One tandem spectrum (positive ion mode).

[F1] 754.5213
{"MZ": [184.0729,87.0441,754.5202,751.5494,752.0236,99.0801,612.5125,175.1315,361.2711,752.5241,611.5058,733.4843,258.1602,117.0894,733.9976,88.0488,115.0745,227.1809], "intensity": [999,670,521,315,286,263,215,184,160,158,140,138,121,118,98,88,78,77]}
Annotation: Fragments with one fitting formula: 99.0801 C6H11O+, 87.0441 C4H7O2+. Observed at 12.5 min.

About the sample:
Species: Mus musculus
MS platform: maXis
Study: CalTech murine model autism study
